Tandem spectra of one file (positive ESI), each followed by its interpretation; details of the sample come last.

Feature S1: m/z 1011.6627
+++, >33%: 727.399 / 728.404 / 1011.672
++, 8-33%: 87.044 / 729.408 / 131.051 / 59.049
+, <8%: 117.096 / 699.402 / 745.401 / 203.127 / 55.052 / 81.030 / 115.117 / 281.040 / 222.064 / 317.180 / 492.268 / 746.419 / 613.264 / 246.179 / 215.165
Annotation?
Low-mass fragments fit 87.044 C4H7O2+, 59.049 C3H7O+. Eluted at 3.6 min.

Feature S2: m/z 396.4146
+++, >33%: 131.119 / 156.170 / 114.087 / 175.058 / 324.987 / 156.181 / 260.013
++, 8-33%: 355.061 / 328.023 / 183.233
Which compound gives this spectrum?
Tentative composition C26H54NO+. This scan alone may not settle the call. Eluted at 3.7 min.

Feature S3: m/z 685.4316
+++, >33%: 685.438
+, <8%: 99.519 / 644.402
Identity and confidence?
Tentative composition C42H63NaO4P+. This ion alone may not settle the call. Eluted at 3.8 min.

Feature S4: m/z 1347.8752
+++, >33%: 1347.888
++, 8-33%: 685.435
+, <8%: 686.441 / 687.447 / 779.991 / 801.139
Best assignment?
Ion formula C84H126NaO8P2+; adduct and structure open. This ion alone may not settle the call. Eluted at 3.8 min.

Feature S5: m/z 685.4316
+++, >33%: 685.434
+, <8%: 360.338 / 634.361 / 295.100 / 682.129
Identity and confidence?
Ion formula C42H63NaO4P+; adduct and structure open. This ion alone may not settle the call. Eluted at 3.9 min.

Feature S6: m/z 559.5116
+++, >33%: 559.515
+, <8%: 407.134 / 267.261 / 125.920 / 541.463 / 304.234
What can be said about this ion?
Ion formula C34H68N2NaO2+; adduct and structure open. This ion alone may not settle the call. Eluted at 3.9 min.

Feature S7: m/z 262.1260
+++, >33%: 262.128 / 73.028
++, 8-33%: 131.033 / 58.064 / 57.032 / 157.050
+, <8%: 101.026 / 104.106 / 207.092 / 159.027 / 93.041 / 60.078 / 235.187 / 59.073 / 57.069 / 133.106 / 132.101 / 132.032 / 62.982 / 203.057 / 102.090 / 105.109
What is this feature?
Tentative composition C11H20NO6+. This scan alone may not settle the call. Eluted at 4.0 min.
Peak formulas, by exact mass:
  57.032 = C3H5O+
  57.069 = C4H9+
  58.064 = C3H8N+
  73.028 = C3H5O2+
  102.090 = C5H12NO+
  104.106 = C5H14NO+
  131.033 = C5H7O4+
  132.101 = C6H14NO2+
  157.050 = C7H9O4+
  159.027 = C6H7O5+
  262.128 = C11H20NO6+ (precursor)

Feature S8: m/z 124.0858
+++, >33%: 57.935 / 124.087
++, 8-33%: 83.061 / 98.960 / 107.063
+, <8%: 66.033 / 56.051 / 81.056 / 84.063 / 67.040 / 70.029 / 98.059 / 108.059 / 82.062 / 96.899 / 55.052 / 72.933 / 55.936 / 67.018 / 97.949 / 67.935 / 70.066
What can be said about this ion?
Tentative composition C6H10N3+. Much of the strong signal is not assigned to this ion. Eluted at 4.0 min.

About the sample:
Species: Antarctic bacteria
Acquired on: Agilent QTOF
Medium: IMA
Treatment: untreated control
Project: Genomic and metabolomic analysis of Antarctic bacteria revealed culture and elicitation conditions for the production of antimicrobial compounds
Tags: Metabolome, Antarctic, Bacteria
